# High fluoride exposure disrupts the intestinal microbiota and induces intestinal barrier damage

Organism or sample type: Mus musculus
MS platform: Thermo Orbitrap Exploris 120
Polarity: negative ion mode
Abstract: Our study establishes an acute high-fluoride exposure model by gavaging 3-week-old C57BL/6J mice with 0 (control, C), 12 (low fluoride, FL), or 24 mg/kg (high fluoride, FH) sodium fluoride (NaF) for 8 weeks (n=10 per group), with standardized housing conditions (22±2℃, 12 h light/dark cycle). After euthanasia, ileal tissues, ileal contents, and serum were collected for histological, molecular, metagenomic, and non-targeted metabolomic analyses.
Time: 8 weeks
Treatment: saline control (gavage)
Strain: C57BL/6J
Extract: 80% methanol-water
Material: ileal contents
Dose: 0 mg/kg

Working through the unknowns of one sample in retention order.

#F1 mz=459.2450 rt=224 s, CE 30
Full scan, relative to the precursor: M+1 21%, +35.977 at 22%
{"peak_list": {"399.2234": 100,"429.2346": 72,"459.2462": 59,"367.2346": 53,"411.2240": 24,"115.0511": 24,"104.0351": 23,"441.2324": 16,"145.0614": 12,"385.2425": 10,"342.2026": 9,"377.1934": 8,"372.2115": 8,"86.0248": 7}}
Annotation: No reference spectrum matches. Tentative formulas, best first: C20H35N4O8- (score 0.76, explains 79%). If right, neutral C20H36N4O8, [M-H]-. If C20H35N4O8-: fragments: 429.2346 C19H33N4O7-, 399.2234 C18H31N4O6-. Losses from the precursor: CH2O to 429.2346, C2H4O2 to 399.2234.

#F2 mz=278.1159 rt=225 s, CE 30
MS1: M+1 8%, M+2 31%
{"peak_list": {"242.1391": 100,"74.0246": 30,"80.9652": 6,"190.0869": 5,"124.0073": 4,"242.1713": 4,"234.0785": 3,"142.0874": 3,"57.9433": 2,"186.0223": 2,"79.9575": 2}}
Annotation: Fragments: 242.1391 C12H20NO4-, 74.0246 C2H4NO2-. Tentative composition C12H21ClNO4-. Confidence 0.74.

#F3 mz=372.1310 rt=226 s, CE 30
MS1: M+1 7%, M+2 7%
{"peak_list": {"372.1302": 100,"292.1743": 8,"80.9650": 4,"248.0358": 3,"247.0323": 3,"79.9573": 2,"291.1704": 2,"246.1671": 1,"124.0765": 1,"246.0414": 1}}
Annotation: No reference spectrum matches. No formula scored well. Losses from the precursor: SO3 to 292.1743.

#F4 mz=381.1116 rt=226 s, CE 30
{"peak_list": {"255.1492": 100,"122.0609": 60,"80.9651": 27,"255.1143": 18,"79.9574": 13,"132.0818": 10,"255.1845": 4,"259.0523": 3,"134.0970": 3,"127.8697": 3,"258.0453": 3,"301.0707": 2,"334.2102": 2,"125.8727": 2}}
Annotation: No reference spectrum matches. Tentative formulas, best first: C17H21N2O6S- (score 0.55, explains 70%). If right, neutral C17H22N2O6S, [M-H]-. If C17H21N2O6S-: fragments: 255.1492 C16H19N2O-, 255.1143 C15H15N2O2-, 132.0818 C9H10N-, 122.0609 C7H8NO-, 80.9651 HO3S-. The spectrum may be mixed.

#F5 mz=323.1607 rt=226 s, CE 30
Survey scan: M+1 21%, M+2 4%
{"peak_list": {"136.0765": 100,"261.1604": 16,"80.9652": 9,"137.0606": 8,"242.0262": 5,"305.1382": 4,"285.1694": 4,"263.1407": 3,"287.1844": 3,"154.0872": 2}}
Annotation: Assigned ions: 261.1604 C15H21N2O2-, 137.0606 C8H9O2-, 136.0765 C8H10NO-. C16H23N2O5-; most likely C16H24N2O5 as [M-H]-. No structure assigned. Confidence 0.79.

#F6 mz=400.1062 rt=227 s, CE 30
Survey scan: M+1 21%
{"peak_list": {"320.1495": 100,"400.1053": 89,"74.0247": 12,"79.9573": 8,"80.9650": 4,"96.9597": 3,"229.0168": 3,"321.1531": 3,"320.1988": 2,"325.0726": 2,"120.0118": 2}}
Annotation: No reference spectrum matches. Tentative formulas, best first: C17H22NO8S- (score 0.89, explains 71%). If right, neutral C17H23NO8S, [M-H]-. If C17H22NO8S-: peaks explained: 320.1495 C17H22NO5-, 74.0247 C2H4NO2-. Losses from the precursor: SO3 to 320.1495.

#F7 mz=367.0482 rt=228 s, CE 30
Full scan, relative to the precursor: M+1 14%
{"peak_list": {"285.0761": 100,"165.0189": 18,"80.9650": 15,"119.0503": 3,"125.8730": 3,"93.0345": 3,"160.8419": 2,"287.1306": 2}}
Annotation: C16H15O8S-; most likely C15H14O6S as [M+HCOO]-. No structure assigned. This ion alone may not settle the call. Confidence 0.88.

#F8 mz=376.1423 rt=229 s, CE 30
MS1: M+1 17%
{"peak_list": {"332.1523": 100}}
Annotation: Tentative composition C16H26NO7S-. A better scan would help confirm this. Confidence 0.81.

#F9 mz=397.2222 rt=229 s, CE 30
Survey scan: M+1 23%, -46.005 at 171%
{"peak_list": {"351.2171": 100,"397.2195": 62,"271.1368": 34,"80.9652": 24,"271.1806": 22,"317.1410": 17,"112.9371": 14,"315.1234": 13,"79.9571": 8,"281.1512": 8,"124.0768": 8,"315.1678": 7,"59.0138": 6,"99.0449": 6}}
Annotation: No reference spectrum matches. No formula scored well. Losses from the precursor: CH2O2 to 351.2171.

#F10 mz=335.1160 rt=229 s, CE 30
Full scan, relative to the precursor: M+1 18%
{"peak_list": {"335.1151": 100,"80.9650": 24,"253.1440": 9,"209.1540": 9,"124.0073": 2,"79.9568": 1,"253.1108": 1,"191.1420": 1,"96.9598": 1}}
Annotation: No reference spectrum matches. Tentative formulas, best first: C14H23O7S- (score 0.78, explains 87%). If right, neutral C14H24O7S, [M-H]-. If C14H23O7S-: fragment formulas: 253.1440 C14H21O4-, 209.1540 C13H21O2-, 80.9650 HO3S-.

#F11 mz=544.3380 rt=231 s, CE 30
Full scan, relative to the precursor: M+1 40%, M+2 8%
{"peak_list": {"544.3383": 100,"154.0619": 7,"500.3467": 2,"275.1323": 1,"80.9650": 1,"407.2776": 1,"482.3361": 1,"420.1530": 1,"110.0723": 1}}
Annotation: Peaks explained: 154.0619 C6H8N3O2-, 110.0723 C5H8N3-. [M-H]- of C30H47N3O6; probably His-CA, CC(CCC(=O)NC(Cc1cnc[nH]1)C(=O)O)C1CCC2C3C(O)CC4CC(O)CCC4(C)C3CC(O)C12C or a near isomer. Likely class: Steroids and steroid derivatives. Confidence 0.82.
Possible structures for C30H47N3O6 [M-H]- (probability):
  His-CA, CC(CCC(=O)NC(Cc1cnc[nH]1)C(=O)O)C1CCC2C3C(O)CC4CC(O)CCC4(C)C3CC(O)C12C 0.10
  CC(CCC(=O)c1ncc(CC(N)C(=O)O)[nH]1)C1CCC2C3C(O)CC4CC(O)CCC4(C)C3CC(O)C12C 0.03
  other 0.87

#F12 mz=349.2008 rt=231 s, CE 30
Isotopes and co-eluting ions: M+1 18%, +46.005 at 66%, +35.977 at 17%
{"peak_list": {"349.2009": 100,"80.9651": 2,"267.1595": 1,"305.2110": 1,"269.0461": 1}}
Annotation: Tentative composition C20H29O5-. This ion alone may not settle the call.

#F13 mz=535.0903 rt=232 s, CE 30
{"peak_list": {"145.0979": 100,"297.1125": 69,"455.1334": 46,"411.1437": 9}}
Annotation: Tentative composition C24H23O12S-. This ion alone may not settle the call. Confidence 0.73. The spectrum may be mixed.

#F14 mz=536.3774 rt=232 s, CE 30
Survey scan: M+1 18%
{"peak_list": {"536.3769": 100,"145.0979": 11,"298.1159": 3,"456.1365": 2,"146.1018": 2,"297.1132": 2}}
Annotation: C30H51N2O6-; most likely C30H52N2O6 as [M-H]-. No structure assigned. The selected precursor is its M+1 isotope peak. Confidence 0.71.

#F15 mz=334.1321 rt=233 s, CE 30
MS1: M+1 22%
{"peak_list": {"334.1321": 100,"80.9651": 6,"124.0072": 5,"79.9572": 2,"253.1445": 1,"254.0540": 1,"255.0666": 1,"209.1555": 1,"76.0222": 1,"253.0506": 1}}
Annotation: Assigned ions: 253.1445 C14H21O4-, 124.0072 C2H6NO3S-, 80.9651 HO3S-, 76.0222 C2H6NS-. C14H24NO6S-; most likely C14H25NO6S as [M-H]-. No structure assigned. Confidence 0.83.
